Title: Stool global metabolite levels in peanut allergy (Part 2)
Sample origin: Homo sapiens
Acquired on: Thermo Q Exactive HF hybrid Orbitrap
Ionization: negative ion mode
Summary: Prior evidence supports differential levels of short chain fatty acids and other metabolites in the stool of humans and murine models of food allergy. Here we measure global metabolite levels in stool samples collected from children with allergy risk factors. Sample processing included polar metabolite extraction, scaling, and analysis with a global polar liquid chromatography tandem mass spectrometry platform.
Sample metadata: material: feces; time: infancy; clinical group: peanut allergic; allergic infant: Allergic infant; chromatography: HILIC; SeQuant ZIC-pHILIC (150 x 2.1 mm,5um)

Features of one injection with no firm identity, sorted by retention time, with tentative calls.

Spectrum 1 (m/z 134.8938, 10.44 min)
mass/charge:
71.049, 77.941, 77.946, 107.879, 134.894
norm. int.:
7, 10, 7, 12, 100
Reads as inorganic or metal-containing ion.

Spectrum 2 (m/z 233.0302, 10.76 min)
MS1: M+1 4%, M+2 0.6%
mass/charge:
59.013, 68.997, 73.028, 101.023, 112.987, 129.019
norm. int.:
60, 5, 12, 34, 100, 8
C8H9O8-; most likely C8H10O8 as [M-H]-. No structure assigned.

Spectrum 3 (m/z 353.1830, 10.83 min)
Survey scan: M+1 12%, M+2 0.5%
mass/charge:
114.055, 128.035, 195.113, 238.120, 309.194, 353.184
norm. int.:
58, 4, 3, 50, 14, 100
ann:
-, C5H6NO3-, C10H15N2O2- loss of C6H10N2O3, C11H16N3O3- loss of C5H9NO2, C15H25N4O3- loss of CO2, C16H25N4O5- (precursor)
Tentative composition C16H25N4O5-.

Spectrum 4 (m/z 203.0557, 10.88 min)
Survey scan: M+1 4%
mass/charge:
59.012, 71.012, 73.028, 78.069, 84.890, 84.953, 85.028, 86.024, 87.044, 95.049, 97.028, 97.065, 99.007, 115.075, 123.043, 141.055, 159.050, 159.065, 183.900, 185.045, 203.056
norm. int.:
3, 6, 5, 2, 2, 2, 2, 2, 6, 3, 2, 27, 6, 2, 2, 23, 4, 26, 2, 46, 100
C8H11O6-; most likely C8H12O6 as [M-H]-. No structure assigned.

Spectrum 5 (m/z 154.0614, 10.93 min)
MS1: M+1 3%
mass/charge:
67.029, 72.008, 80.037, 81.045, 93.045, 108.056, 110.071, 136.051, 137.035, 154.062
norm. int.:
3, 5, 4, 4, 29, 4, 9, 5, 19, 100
Mass differences fit NH3 to 137.035, H2O to 136.051, CO2 to 110.071, CH2O2 to 108.056.

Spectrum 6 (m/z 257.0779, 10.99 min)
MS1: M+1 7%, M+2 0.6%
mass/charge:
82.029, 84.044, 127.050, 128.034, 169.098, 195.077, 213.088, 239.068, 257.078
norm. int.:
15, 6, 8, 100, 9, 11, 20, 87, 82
The ion at 128.034 would be the monomer if this is a proton-bound dimer. Mass differences fit H2O to 239.068, CO2 to 213.088, C5H7NO3 to 128.034.

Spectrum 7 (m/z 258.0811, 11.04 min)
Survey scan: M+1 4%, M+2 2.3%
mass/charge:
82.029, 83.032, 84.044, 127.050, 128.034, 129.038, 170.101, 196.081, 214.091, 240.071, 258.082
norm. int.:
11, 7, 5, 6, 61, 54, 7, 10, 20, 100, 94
Tentative composition C10H13N2O6-. What was isolated is the M+1 isotope of that ion.

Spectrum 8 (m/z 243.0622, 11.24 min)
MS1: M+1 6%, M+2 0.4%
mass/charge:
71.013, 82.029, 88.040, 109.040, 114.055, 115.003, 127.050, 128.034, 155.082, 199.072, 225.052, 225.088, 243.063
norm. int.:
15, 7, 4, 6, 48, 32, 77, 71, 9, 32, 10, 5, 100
Mass differences fit H2O to 225.052, CO2 to 199.072.

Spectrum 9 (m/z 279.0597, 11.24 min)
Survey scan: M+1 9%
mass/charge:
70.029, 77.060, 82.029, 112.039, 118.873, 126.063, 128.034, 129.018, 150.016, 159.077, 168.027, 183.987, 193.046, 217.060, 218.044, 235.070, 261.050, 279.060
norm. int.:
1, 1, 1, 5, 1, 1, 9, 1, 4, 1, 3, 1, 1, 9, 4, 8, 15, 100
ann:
-, -, -, -, -, -, -, C3H6NaO4- loss of C7H6N2O2, -, C6H11N2O3- loss of C4HNaO3, C5H7NNaO4- loss of C5H5NO2, C4H3NNaO6- loss of C6H9N, C5H9N2O6- loss of C5H3Na, C9H10N2NaO3- loss of CH2O3, C9H9NNaO4- loss of CH3NO2, C9H12N2NaO4- loss of CO2, C10H10N2NaO5- loss of H2O, C10H12N2NaO6- (precursor)
Tentatively PyroGlu-Glu, O=C(O)CCC(NC(=O)C1CCC(=O)N1)C(=O)O or a related isomer (C10H14N2O6, [M+Na-2H]-). This ion alone may not settle the call.

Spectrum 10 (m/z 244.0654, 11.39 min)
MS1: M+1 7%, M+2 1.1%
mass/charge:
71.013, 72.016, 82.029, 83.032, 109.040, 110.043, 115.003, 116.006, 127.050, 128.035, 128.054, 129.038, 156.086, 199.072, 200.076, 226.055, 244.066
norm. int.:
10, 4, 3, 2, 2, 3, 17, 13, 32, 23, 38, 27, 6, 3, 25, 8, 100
The ion is C9H11N2O6-. What was isolated is the M+1 isotope of that ion.

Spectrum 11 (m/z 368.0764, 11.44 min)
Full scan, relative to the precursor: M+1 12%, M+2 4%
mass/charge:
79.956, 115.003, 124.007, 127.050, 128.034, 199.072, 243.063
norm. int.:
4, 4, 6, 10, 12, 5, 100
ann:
-, -, C2H6NO3S-, -, -, C8H11N2O4- loss of C3H7NO5S, C9H11N2O6- loss of C2H7NO3S
C11H18N3O9S-; most likely C11H19N3O9S as [M-H]-. No structure assigned.

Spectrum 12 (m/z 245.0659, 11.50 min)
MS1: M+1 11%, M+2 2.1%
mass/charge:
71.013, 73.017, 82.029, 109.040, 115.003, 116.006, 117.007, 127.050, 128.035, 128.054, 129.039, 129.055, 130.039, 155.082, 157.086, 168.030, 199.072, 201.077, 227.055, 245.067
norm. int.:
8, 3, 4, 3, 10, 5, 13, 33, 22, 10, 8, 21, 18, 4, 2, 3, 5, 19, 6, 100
Mass differences fit H2O to 227.055, CO2 to 201.077.

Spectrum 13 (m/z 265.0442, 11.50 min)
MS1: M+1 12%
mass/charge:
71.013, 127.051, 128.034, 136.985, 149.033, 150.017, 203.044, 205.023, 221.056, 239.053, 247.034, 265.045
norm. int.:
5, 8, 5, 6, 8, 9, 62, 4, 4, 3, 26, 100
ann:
-, C5H7N2O2- loss of C4H3NaO4, -, -, C5H6N2NaO2- loss of C4H4O4, C5H5NNaO3- loss of C4H5NO3, C8H8N2NaO3- loss of CH2O3, C7H6N2NaO4- loss of C2H4O2, -, -, C9H8N2NaO5- loss of H2O, C9H10N2NaO6- (precursor)
[M+Na-2H]- of C9H12N2O6; probably PyroGlu-Asp, O=C(O)CC(NC(=O)C1CCC(=O)N1)C(=O)O or a near isomer. This ion alone may not settle the call.

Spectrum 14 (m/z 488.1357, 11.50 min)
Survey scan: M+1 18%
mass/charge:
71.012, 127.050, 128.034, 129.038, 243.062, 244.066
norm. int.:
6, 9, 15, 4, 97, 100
No annotation.

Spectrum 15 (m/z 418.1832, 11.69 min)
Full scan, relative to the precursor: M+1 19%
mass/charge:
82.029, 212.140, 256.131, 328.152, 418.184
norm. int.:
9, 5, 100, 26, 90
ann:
-, C10H18N3O2-, C11H18N3O4- loss of C6H10O5, C14H22N3O6- loss of C3H6O3, C17H28N3O9- (precursor)
Tentative composition C17H28N3O9-.

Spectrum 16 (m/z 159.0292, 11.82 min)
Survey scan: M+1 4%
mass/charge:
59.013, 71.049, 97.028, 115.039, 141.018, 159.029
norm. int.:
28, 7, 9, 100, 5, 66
The ion is C6H7O5-.

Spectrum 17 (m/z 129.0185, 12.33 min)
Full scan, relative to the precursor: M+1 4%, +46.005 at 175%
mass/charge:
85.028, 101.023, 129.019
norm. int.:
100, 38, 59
C5H5O4-; most likely C5H6O4 as [M-H]-. No structure assigned.

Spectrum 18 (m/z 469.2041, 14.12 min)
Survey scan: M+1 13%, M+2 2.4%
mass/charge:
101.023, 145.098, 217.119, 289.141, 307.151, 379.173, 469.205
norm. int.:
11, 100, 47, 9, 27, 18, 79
Mass differences fit C6H10O5 to 307.151, C12H20O10 to 145.098.
